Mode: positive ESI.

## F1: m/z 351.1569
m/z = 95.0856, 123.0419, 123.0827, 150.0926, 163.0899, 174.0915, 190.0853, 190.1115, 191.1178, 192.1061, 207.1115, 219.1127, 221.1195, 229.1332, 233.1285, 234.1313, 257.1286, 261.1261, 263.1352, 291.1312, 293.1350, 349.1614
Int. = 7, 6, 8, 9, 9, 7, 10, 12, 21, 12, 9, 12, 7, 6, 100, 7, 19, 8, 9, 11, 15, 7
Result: Small ions: 150.0926 C9H12NO+, 95.0856 C7H11+. tR 4.6 min.

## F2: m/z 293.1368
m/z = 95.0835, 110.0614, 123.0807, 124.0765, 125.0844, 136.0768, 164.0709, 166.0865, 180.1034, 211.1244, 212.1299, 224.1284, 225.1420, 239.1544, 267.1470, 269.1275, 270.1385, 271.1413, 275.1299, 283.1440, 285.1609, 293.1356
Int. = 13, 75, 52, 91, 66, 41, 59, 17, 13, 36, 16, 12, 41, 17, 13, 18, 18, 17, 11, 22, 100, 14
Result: Small ions: 136.0768 C8H10NO+, 124.0765 C7H10NO+, 110.0614 C6H8NO+. Commonly read as 136.0768 (tyrosine immonium), though other structures fit. tR 4.7 min.

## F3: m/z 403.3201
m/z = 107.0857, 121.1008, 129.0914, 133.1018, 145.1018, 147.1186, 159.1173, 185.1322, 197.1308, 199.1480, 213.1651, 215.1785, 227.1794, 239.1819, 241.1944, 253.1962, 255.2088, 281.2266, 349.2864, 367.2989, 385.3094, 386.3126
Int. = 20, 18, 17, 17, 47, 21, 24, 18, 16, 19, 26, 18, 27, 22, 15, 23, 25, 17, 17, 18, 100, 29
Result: The ion is C26H43O3+. This scan alone may not settle the call. tR 5.6 min.

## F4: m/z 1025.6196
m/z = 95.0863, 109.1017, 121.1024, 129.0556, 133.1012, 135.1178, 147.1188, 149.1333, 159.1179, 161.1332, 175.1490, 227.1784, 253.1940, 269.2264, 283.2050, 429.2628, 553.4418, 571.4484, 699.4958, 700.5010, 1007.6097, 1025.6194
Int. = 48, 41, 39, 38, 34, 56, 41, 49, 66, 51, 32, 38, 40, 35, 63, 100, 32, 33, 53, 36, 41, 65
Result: Losses from the precursor: H2O to 1007.6097. Small ions: 161.1332 C12H17+, 159.1179 C12H15+, 149.1333 C11H17+, 135.1178 C10H15+, 133.1012 C10H13+, 129.0556 C6H9O3+, 109.1017 C8H13+, 95.0863 C7H11+. tR 7.0 min.

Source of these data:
Source given for the study: Homo sapiens
Mass spectrometer: maXis
This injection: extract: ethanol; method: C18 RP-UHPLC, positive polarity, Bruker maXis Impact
Dataset: CIAO C18-LC-MS/MS Positive Polarity
Repository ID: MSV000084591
